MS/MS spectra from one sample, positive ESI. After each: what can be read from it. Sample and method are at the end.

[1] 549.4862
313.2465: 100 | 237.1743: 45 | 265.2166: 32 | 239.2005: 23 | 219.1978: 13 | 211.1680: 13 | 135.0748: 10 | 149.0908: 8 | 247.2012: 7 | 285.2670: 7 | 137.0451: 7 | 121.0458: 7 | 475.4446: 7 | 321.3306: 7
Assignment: Composition C35H65O4+; not identified further. This scan alone may not settle the call. RT 1654 s.

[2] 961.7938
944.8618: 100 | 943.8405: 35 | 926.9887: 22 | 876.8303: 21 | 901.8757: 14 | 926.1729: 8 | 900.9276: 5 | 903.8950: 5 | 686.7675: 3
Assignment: Ion formula probably C61H105N2O6+. Another ion of the same compound would help confirm this. Much of the strong signal is not assigned to this ion. RT 1606 s.

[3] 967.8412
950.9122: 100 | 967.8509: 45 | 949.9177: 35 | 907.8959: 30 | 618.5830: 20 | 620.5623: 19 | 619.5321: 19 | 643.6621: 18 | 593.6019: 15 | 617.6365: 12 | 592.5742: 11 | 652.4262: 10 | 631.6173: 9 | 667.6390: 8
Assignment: Ion formula probably C61H111N2O6+. Another ion of the same compound would help confirm this. RT 1667 s.

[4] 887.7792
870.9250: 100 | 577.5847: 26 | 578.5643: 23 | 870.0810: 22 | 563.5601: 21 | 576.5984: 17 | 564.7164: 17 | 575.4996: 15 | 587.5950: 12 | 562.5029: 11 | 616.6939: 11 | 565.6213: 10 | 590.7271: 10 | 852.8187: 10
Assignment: Ion formula probably C55H103N2O6+. Another ion of the same compound would help confirm this. RT 1624 s.

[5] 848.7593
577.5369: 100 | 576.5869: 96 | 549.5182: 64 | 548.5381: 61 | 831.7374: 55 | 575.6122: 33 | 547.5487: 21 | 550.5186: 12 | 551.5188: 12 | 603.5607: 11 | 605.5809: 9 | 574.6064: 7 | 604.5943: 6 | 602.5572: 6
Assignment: Ion formula probably C53H100NO6+. The selected precursor is its M+2 isotope peak. RT 1622 s.

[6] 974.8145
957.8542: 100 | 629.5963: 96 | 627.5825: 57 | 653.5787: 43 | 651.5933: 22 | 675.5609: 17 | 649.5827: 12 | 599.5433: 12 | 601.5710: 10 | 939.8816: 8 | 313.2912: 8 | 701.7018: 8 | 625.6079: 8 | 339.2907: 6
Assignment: Ion formula probably C63H108NO6+. This scan alone may not settle the call. RT 1638 s.

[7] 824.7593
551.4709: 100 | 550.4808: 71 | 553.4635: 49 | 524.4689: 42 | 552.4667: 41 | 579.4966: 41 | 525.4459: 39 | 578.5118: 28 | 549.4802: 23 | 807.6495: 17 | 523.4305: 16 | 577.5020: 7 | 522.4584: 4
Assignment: Ion formula probably C51H100NO6+. The selected precursor is its M+2 isotope peak. RT 1653 s.

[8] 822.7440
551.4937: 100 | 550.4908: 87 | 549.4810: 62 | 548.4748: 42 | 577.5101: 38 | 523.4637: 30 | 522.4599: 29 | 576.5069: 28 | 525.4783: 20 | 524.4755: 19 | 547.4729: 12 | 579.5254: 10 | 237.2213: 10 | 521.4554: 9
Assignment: Ion formula probably C51H98NO6+. The selected precursor is its M+2 isotope peak. RT 1628 s.

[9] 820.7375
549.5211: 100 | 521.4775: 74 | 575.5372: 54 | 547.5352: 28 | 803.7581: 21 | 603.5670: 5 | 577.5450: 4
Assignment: Ion formula probably C51H98NO6+. This scan alone may not settle the call. RT 1617 s.

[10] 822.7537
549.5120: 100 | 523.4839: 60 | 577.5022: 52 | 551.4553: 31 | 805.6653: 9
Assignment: Ion formula probably C51H100NO6+. Likely class: Glycerolipids. RT 1648 s.
Annotated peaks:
551.4553 C33H61NO5+•

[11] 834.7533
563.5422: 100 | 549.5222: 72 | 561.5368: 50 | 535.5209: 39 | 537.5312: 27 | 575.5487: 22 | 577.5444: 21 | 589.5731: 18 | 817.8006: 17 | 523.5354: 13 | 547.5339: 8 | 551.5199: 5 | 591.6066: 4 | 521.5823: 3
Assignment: Composition C52H100NO6+; not identified further. This scan alone may not settle the call. RT 1643 s.
Annotated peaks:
549.5222 C36H69O3+
563.5422 C37H71O3+

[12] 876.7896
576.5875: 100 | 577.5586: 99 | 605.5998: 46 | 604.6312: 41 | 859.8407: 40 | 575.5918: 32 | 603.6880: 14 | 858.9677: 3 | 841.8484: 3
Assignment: Ion formula probably C55H104NO6+. The selected precursor is its M+2 isotope peak. RT 1649 s.

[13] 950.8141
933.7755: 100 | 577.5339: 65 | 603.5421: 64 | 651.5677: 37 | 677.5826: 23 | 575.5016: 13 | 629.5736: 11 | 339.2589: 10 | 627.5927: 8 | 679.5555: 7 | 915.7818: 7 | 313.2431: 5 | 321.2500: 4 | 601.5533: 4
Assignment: Composition C61H108NO6+; not identified further. RT 1651 s.

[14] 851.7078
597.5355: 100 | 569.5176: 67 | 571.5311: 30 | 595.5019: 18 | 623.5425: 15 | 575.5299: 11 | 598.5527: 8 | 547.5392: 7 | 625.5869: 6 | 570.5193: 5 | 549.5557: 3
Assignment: Composition C53H96NaO6+; not identified further. This scan alone may not settle the call. RT 1624 s.

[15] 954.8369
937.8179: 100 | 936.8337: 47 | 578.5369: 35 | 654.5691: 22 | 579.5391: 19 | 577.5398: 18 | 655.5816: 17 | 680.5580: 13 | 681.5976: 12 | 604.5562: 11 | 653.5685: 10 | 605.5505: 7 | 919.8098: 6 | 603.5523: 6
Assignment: Ion formula probably C61H110NO6+. The selected precursor is its M+2 isotope peak. RT 1670 s.

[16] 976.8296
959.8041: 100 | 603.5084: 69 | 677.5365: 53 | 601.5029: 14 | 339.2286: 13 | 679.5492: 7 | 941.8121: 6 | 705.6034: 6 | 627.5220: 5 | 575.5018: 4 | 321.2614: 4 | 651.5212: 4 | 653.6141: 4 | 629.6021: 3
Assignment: Ion formula probably C63H110NO6+. RT 1649 s.
Annotated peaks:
575.5018 C37H67O4+
677.5365 C44H71NO4+•
705.6034 C44H81O6+
959.8041 C63H107O6+

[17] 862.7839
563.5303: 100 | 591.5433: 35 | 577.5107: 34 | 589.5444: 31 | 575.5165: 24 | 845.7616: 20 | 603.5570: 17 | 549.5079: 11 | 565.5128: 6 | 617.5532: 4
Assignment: Composition C54H104NO6+; not identified further. RT 1661 s.

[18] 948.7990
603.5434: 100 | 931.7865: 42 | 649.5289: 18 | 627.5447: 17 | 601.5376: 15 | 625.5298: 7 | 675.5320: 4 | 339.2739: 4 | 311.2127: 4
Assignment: Ion formula probably C61H106NO6+. This scan alone may not settle the call. RT 1640 s.
Annotated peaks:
601.5376 C36H73O6+
649.5289 C39H71NO6+•
675.5320 C45H71O4+

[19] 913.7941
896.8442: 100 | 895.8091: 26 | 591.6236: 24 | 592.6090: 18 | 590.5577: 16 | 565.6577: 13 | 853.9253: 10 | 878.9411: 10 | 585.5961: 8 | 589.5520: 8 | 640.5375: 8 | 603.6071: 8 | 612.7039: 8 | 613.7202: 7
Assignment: Ion formula probably C57H105N2O6+. Another ion of the same compound would help confirm this. RT 1629 s.

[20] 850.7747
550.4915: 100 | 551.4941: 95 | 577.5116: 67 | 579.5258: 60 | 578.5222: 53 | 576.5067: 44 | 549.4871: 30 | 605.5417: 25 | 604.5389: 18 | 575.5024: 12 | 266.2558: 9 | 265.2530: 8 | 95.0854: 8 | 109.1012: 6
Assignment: Composition C53H102NO6+; not identified further. The selected precursor is its M+2 isotope peak. RT 1648 s.

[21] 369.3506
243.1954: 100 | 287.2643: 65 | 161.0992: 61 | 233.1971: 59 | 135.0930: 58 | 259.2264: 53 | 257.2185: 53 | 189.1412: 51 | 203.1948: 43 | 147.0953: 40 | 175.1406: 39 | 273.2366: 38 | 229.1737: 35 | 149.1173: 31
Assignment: Composition C27H45+; not identified further. This scan alone may not settle the call. Much of the strong signal is not assigned to this ion. RT 1662 s.

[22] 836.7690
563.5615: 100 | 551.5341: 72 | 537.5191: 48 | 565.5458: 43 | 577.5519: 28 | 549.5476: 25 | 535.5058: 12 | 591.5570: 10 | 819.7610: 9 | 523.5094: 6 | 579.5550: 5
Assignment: Composition C52H102NO6+; not identified further. This scan alone may not settle the call. RT 1671 s.

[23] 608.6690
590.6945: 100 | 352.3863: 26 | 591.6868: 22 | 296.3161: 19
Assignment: Ion formula probably C41H86NO+. RT 1605 s.

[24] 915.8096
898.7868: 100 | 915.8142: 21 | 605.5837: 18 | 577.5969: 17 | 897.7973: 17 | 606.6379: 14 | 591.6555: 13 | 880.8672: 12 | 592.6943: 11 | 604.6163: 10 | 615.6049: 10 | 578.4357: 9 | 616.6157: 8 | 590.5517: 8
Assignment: Ion formula probably C57H107N2O6+. Another ion of the same compound would help confirm this. RT 1653 s.
Annotated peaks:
590.5517 C38H72NO3+
591.6555 C40H83N2+
898.7868 C57H104NO6+
915.8142 precursor

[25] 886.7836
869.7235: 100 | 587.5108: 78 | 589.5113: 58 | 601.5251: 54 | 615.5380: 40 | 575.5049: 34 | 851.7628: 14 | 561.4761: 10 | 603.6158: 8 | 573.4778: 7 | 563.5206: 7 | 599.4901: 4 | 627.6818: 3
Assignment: Composition C56H104NO6+; not identified further. RT 1641 s.

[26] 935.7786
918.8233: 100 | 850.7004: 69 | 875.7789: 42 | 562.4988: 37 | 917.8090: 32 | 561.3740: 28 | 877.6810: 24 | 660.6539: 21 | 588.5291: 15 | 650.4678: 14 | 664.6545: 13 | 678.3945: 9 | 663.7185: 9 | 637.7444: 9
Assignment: Ion formula probably C59H103N2O6+. Another ion of the same compound would help confirm this. RT 1603 s.

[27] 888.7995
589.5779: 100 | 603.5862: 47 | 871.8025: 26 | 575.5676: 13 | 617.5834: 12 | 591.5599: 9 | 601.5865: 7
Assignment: Ion formula probably C56H106NO6+. RT 1662 s.
Annotated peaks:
871.8025 C56H105NO5+•

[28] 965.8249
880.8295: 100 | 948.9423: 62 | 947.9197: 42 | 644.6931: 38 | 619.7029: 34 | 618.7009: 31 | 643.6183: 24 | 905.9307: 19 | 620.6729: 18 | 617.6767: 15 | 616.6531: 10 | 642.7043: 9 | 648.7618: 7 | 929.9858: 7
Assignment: Ion formula probably C61H109N2O6+. Another ion of the same compound would help confirm this. RT 1645 s.

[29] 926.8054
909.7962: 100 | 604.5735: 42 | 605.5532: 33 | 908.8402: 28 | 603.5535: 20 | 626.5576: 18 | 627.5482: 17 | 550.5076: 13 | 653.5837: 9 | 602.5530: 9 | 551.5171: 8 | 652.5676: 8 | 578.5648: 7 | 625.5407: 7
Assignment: Composition C59H106NO6+; not identified further. The selected precursor is its M+2 isotope peak. RT 1645 s.

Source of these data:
Sample origin: Homo sapiens
Mass spectrometer: LTQ Orbitrap Velos
Study design: Lipidomics of human cell lines to see how Zika virus infection changes host lipids, especially sphingolipids. Huh7 cells were mock or Zika infected for 24 and 48 h, HEK293T cells expressed ZIKV NS4B versus empty vector, and Huh7 cells were treated with sphingolipid synthesis inhibitors versus vehicle.
Time: 24 h post infection
Strain: Huh7 cell line
Method: positive ion mode lipidomics, LC-MS/MS
Treatment: Zika virus infection
Material: cultured cells (lipid extract)
Study: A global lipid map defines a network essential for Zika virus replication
